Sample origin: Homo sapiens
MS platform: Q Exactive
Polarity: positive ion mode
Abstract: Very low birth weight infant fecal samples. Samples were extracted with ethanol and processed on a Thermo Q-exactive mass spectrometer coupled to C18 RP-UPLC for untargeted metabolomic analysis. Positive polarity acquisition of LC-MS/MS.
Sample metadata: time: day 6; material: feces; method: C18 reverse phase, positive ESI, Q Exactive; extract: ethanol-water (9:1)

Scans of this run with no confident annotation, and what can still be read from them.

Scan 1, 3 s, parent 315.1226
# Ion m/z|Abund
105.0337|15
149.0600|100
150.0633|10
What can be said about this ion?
Likely Diethylene glycol dibenzoate, O=C(OCCOCCOC(=O)c1ccccc1)c1ccccc1 (C18H18O5, [M+H]+). Confidence 0.84.
Annotated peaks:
- 149.0600 C9H9O2+ (piece *CCOC(=O)c1ccccc1)
- 105.0337 C7H5O+ benzoyl
Candidates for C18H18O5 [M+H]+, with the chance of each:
- Diethylene glycol dibenzoate, O=C(OCCOCCOC(=O)c1ccccc1)c1ccccc1, p=84%
- not listed, p=16%

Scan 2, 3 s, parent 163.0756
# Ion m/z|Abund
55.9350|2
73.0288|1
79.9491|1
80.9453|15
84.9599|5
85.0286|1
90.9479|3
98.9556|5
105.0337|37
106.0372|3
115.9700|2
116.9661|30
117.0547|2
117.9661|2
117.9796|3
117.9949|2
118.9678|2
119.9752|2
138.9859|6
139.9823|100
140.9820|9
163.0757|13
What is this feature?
The ion is C10H11O2+. This scan alone may not settle the call. Much of the strong signal is not assigned to this ion.

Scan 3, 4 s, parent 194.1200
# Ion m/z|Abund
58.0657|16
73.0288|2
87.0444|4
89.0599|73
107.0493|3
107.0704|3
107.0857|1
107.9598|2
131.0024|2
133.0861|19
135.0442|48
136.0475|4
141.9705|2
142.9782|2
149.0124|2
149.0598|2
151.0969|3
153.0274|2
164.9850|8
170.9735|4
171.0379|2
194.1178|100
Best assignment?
Ion C11H16NO2+, likely [M+H]+ of C11H15NO2; structure open. Confidence 0.88.
Annotated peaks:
- 194.1178 precursor
- 135.0442 C8H7O2+ loss of C3H9N
- 87.0444 C4H7O2+
- 58.0657 C3H8N+

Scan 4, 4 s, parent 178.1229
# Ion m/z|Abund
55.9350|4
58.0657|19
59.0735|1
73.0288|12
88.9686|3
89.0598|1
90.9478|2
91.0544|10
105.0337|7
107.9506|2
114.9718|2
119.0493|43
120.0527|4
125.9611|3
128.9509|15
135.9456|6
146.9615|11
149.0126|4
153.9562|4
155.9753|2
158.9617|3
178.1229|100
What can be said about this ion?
Tentatively trimethyl(phenacyl)azanium, C[N+](C)(C)CC(=O)c1ccccc1 or a related isomer (C11H16NO, [M]+). Confidence 0.52.
Annotated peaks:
- 178.1229 precursor
- 119.0493 C8H7O+ loss of C3H9N
- 105.0337 C7H5O+ loss of C4H11N
- 91.0544 C7H7+ loss of C4H9NO
- 58.0657 C3H8N+
Candidates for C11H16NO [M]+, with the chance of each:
- trimethyl(phenacyl)azanium, C[N+](C)(C)CC(=O)c1ccccc1, p=20%
- not listed, p=80%

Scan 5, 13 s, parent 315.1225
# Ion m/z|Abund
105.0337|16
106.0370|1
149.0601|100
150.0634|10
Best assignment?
Likely Diethylene glycol dibenzoate, O=C(OCCOCCOC(=O)c1ccccc1)c1ccccc1 (C18H18O5, [M+H]+). Confidence 0.84.
Annotated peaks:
- 149.0601 C9H9O2+ (piece *CCOC(=O)c1ccccc1)
- 105.0337 C7H5O+ benzoyl
Candidates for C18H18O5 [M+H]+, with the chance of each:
- Diethylene glycol dibenzoate, O=C(OCCOCCOC(=O)c1ccccc1)c1ccccc1, p=84%
- not listed, p=16%

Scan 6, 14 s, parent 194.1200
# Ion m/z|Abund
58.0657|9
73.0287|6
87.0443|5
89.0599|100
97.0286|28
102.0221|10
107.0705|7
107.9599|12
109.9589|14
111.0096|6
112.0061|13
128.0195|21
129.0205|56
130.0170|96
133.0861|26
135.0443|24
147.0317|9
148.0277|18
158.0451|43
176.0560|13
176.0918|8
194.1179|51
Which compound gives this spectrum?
The ion is C11H16NO2+. Much of the strong signal is not assigned to this ion.

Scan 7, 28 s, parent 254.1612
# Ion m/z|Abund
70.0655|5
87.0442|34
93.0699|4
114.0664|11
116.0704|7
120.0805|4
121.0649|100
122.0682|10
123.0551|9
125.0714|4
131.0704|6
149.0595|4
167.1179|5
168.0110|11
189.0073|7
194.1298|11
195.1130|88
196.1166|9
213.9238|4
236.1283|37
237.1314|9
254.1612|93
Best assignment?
Tentative composition C10H24NO6+. This scan alone may not settle the call.

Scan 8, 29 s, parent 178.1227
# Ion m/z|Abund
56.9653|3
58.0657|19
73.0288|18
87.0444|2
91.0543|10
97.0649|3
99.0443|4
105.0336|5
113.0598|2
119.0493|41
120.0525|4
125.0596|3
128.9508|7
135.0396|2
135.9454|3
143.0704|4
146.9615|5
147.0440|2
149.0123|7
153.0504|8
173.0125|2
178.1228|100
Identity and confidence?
Ion C11H16NO+, likely [M]+ of C11H16NO; structure open. Confidence 0.80.
Annotated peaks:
- 178.1228 precursor
- 119.0493 C8H7O+ loss of C3H9N
- 105.0336 C7H5O+ loss of C4H11N
- 97.0649 C6H9O+ loss of C5H7N
- 91.0543 C7H7+ loss of C4H9NO
- 58.0657 C3H8N+
Candidates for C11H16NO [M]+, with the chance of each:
- trimethyl(phenacyl)azanium, C[N+](C)(C)CC(=O)c1ccccc1, p=50%
- not listed, p=50%

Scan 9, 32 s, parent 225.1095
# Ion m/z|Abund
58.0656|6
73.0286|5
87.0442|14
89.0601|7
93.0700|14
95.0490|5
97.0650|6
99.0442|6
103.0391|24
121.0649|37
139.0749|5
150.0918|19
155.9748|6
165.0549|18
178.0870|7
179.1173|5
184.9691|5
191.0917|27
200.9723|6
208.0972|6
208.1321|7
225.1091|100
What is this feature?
Tentative composition C10H18NaO4+. This scan alone may not settle the call.

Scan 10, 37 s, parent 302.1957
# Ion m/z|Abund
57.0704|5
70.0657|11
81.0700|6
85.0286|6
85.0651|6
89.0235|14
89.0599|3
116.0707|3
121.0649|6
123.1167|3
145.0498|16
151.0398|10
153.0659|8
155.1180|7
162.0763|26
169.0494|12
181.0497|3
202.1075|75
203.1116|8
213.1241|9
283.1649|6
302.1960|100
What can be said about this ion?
Tentatively CC1(C)CC(OC(=O)CCC(=O)O)CC(C)(C)N1CCO (C15H27NO5, [M+H]+). This scan alone may not settle the call. Confidence 0.63.
Annotated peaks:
- 302.1960 precursor
- 202.1075 C9H16NO4+
- 162.0763 C6H12NO4+
- 151.0398 C8H7O3+
- 145.0498 C6H9O4+
- 121.0649 C8H9O+
- 116.0707 C5H10NO2+
- 89.0235 C3H5O3+
- 85.0651 C5H9O+
- 85.0286 C4H5O2+
- 81.0700 C6H9+
- 70.0657 C4H8N+
- 57.0704 C4H9+
Candidates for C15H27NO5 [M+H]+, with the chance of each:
- CC1(C)CC(OC(=O)CCC(=O)O)CC(C)(C)N1CCO, p=63%
- not listed, p=37%

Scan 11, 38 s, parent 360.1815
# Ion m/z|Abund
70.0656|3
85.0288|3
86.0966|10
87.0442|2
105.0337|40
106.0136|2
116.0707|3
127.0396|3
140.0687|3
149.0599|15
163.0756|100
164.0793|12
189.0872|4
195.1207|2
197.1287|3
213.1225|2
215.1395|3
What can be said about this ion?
Tentatively Di(propylene glycol) dibenzoate, CC(COCC(C)OC(=O)c1ccccc1)OC(=O)c1ccccc1 (C20H22O5, [M+NH4]+). Class: Benzene and substituted derivatives. Confidence 0.61.
Annotated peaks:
- 163.0756 C10H11O2+
- 149.0599 C9H9O2+
- 105.0337 C7H5O+
Candidates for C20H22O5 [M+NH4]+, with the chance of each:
- Di(propylene glycol) dibenzoate, CC(COCC(C)OC(=O)c1ccccc1)OC(=O)c1ccccc1, p=61%
- 2-(2-benzoyloxypropoxy)propyl benzoate, CC(COC(=O)c1ccccc1)OCC(C)OC(=O)c1ccccc1, p=14%
- 2-(1-benzoyloxypropan-2-yloxy)propyl benzoate, CC(COC(=O)c1ccccc1)OC(C)COC(=O)c1ccccc1, p=6%
- 3-(3-benzoyloxypropoxy)propyl benzoate, O=C(OCCCOCCCOC(=O)c1ccccc1)c1ccccc1, p=4%
- not listed, p=15%

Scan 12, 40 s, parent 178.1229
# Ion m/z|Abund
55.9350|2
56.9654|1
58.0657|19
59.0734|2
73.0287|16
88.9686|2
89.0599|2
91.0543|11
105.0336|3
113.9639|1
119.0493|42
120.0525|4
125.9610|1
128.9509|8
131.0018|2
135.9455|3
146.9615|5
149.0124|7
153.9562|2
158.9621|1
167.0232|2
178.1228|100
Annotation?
Ion C11H16NO+, likely [M]+ of C11H16NO; structure open. Confidence 0.83.
Annotated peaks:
- 178.1228 precursor
- 119.0493 C8H7O+ loss of C3H9N
- 105.0336 C7H5O+ loss of C4H11N
- 91.0543 C7H7+ loss of C4H9NO
- 58.0657 C3H8N+
Candidates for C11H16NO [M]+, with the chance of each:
- trimethyl(phenacyl)azanium, C[N+](C)(C)CC(=O)c1ccccc1, p=52%
- not listed, p=48%

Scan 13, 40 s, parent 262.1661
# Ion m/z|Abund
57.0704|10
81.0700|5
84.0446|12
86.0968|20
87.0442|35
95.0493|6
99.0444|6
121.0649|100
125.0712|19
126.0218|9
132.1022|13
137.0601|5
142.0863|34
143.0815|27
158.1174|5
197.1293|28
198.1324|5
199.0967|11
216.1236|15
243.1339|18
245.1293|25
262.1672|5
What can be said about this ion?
Tentative composition C12H24NO5+. This scan alone may not settle the call. Confidence 0.70.
Annotated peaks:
- 262.1672 precursor
- 216.1236 C10H18NO4+ loss of C2H6O
- 199.0967 C10H15O4+ loss of C2H9NO
- 158.1174 C8H16NO2+
- 142.0863 C7H12NO2+
- 137.0601 C8H9O2+
- 132.1022 C6H14NO2+
- 121.0649 C8H9O+
- 99.0444 C5H7O2+
- 95.0493 C6H7O+
- 87.0442 C4H7O2+
- 86.0968 C5H12N+
- 84.0446 C4H6NO+
- 81.0700 C6H9+
- 57.0704 C4H9+

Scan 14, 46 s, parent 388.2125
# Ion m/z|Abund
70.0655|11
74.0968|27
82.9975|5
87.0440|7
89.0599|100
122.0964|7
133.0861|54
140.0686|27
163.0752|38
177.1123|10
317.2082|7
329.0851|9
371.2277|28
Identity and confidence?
Tentative composition C22H30NO5+. Confidence 0.64.
Annotated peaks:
- 163.0752 C10H11O2+
- 122.0964 C8H12N+
- 87.0440 C4H7O2+
- 82.9975 H3O5+
- 74.0968 C4H12N+
- 70.0655 C4H8N+

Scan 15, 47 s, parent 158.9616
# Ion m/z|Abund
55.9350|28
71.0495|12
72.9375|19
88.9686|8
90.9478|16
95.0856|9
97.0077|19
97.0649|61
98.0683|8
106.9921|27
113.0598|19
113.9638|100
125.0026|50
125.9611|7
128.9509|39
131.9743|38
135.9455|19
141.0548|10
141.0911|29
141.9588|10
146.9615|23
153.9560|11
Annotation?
Reads as inorganic or metal-containing ion. Confidence 0.80.
